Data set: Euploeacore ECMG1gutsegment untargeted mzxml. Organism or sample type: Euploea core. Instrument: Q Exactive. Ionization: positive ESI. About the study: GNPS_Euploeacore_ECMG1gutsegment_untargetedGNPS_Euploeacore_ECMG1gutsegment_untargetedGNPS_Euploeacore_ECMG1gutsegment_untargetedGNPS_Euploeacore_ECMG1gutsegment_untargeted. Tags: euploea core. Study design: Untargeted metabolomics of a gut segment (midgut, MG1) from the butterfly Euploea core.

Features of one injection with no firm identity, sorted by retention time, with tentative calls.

{"id": 1, "prec_mz": 795.4192, "charge_state": "1+", "rt_sec": 835, "x": [69.034, 95.050, 97.065, 113.060, 131.070, 147.065, 215.267, 215.273, 369.206, 387.216, 406.412, 406.427, 406.444], "rel_int": [7, 9, 100, 18, 23, 6, 10, 35, 9, 6, 4, 3, 5], "ann": ["C4H5O+", "C6H7O+", "C6H9O+", "C6H9O2+", "C6H11O3+", "C6H11O4+", "", "", "C23H29O4+", "C23H31O5+", "", "", ""]}
Interpretation: Ion formula probably C41H63O15+.

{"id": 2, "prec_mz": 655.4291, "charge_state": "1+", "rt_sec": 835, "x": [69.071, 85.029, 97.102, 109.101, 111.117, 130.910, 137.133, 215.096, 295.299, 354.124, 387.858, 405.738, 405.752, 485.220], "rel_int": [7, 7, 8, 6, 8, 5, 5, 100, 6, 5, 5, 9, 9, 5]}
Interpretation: Low-mass fragments fit 137.133 C10H17+, 111.117 C8H15+, 109.101 C8H13+, 97.102 C7H13+, 85.029 C4H5O2+, 69.071 C5H9+.

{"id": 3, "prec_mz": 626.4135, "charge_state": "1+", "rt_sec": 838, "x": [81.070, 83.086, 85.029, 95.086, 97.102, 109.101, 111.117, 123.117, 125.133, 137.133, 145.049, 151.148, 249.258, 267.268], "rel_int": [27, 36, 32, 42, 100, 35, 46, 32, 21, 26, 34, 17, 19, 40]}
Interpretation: Low-mass fragments fit 151.148 C11H19+, 137.133 C10H17+, 125.133 C9H17+, 123.117 C9H15+, 111.117 C8H15+, 109.101 C8H13+, 97.102 C7H13+, 95.086 C7H11+, 85.029 C4H5O2+, 83.086 C6H11+, 81.070 C6H9+. Formula candidates: C30H60NO12+ (score 0.31, explains 100%).

{"id": 4, "prec_mz": 670.4395, "charge_state": "1+", "rt_sec": 841, "x": [81.070, 83.086, 95.086, 97.102, 109.101, 111.117, 123.117, 145.050, 149.132, 215.853, 275.274, 293.284, 311.295, 406.067], "rel_int": [21, 20, 34, 21, 27, 22, 26, 16, 49, 100, 54, 39, 15, 15], "ann": ["C6H9+", "C6H11+", "C7H11+", "C7H13+", "C8H13+", "C8H15+", "C9H15+", "C6H9O4+", "C11H17+", "", "C20H35+", "C20H37O+", "C20H39O2+", ""]}
Interpretation: Ion C32H64NO13+, likely [M+NH4]+ of C32H60O13; structure open.

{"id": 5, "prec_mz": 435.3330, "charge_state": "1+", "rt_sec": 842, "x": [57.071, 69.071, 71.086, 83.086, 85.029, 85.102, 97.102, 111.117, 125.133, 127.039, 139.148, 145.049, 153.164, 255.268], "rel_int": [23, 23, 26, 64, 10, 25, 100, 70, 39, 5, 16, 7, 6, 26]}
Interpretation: Precursor loses C6H12O6 to 255.268. Formula candidates: C23H47O7+ (score 0.51, explains 100%); C24H43N4O3+ (score 0.47, explains 97%). If right, neutral C23H46O7, [M+H]+. Assuming C23H47O7+: fragments: 255.268 C17H35O+, 153.164 C11H21+, 145.049 C6H9O4+, 139.148 C10H19+, 127.039 C6H7O3+, 125.133 C9H17+, 111.117 C8H15+, 97.102 C7H13+, 85.102 C6H13+, 85.029 C4H5O2+, 83.086 C6H11+, 71.086 C5H11+, 69.071 C5H9+, 57.071 C4H9+.

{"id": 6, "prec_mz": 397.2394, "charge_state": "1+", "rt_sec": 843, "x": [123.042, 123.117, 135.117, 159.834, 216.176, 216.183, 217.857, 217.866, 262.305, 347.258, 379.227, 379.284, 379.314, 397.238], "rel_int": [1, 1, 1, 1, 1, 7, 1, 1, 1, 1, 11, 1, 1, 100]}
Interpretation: Low-mass fragments fit 135.117 C10H15+, 123.117 C9H15+.

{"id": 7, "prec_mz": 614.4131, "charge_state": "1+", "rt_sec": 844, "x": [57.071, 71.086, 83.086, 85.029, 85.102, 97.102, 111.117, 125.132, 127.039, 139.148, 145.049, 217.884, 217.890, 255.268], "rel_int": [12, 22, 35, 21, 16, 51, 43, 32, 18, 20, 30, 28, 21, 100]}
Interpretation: Low-mass fragments fit 139.148 C10H19+, 125.132 C9H17+, 111.117 C8H15+, 97.102 C7H13+, 85.102 C6H13+, 85.029 C4H5O2+, 83.086 C6H11+, 71.086 C5H11+, 57.071 C4H9+. Formula candidates: C29H60NO12+ (score 0.14, explains 81%).

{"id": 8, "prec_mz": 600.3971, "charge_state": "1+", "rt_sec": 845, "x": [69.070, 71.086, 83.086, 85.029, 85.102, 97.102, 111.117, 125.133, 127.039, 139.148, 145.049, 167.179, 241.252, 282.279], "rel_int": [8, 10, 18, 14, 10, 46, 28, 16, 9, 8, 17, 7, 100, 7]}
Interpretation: Low-mass fragments fit 167.179 C12H23+, 139.148 C10H19+, 125.133 C9H17+, 111.117 C8H15+, 97.102 C7H13+, 85.102 C6H13+, 85.029 C4H5O2+, 83.086 C6H11+, 71.086 C5H11+, 69.070 C5H9+. Formula candidates: C28H58NO12+ (score 0.47, explains 92%).

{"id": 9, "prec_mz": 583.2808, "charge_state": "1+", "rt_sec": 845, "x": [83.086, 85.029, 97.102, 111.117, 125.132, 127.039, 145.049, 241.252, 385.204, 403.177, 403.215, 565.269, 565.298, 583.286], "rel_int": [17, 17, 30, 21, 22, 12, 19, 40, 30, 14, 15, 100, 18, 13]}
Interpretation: Precursor loses H2O to 565.269. Formula candidates: C35H39N2O6+ (score 0.64, explains 89%); C31H45NaO7P+ (score 0.11, explains 92%). If right, neutral C35H38N2O6, [M+H]+. Assuming C35H39N2O6+: fragment formulas: 565.269 C35H37N2O5+, 145.049 C6H9O4+, 127.039 C6H7O3+, 125.132 C9H17+, 111.117 C8H15+, 97.102 C7H13+, 85.029 C4H5O2+, 83.086 C6H11+.

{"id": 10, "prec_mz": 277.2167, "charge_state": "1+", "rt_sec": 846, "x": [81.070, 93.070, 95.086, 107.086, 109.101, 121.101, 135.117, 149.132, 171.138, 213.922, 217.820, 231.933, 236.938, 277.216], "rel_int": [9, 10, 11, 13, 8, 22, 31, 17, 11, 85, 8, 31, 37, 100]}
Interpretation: The ion is C18H29O2+.

{"id": 11, "prec_mz": 343.2667, "charge_state": "1+", "rt_sec": 848, "x": [77.006, 81.070, 83.086, 95.016, 95.086, 97.102, 109.101, 118.032, 123.117, 215.033, 287.204, 307.245, 325.256, 343.266], "rel_int": [10, 12, 9, 60, 19, 7, 12, 18, 8, 18, 10, 8, 100, 20], "ann": ["C2H5OS+", "C6H9+", "C6H11+", "C2H7O2S+", "C7H11+", "C7H13+", "C8H13+", "", "C9H15+", "", "C16H31O2S+ (C4H8 lost)", "C20H35S+ (2 H2O lost)", "C20H37OS+ (H2O lost)", "C20H39O2S+ (precursor)"]}
Interpretation: Ion C20H39O2S+, likely [M+H]+ of C20H38O2S; structure open.
Possible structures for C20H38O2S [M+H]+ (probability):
0.18 CCCCCC=CCC=CCCCCCCCCS(=O)CCO (in silico)
0.82 none of these

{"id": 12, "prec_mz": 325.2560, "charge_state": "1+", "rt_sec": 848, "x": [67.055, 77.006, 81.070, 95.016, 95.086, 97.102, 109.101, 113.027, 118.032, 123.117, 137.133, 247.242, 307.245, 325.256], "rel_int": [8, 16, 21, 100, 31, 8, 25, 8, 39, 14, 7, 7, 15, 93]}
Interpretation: Ion formula probably C20H37OS+. This ion alone may not settle the call.

{"id": 13, "prec_mz": 803.4196, "charge_state": "1+", "rt_sec": 849, "x": [146.981, 175.843, 216.813, 237.799, 258.003, 288.230, 405.819, 405.954, 405.983, 496.289, 744.303, 785.408, 792.955, 803.417], "rel_int": [4, 4, 45, 4, 4, 4, 4, 4, 4, 4, 4, 96, 4, 100], "ann": ["", "", "", "", "", "", "", "", "", "", "", "C41H62NaO13+ (H2O lost)", "", "C41H64NaO14+ (precursor)"]}
Interpretation: Ion formula probably C41H64NaO14+.

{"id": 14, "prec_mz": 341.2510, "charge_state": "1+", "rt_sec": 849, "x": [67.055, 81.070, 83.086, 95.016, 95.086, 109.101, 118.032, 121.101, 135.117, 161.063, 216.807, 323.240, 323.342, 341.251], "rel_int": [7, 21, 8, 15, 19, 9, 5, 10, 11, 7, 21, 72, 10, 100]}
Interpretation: Precursor loses H2O to 323.240. Formula candidates: C20H37O2S+ (score 0.76, explains 78%). Assuming C20H37O2S+: peaks explained: 323.240 C20H35OS+, 161.063 C7H13O2S+, 135.117 C10H15+, 121.101 C9H13+, 109.101 C8H13+, 95.086 C7H11+, 95.016 C2H7O2S+, 83.086 C6H11+, 81.070 C6H9+, 67.055 C5H7+.

{"id": 15, "prec_mz": 543.3171, "charge_state": "1+", "rt_sec": 849, "x": [85.029, 101.060, 215.183, 215.194, 215.204, 217.871, 217.877, 217.884, 291.195, 305.211, 327.232, 345.242, 363.253, 381.263], "rel_int": [7, 7, 21, 30, 6, 17, 31, 10, 10, 8, 15, 30, 100, 60], "ann": ["C4H5O2+", "C5H9O2+", "", "", "", "", "", "", "C18H27O3+", "C19H29O3+", "", "C22H33O3+", "C22H35O4+", "C22H37O5+"]}
Interpretation: Ion formula probably C28H47O10+.
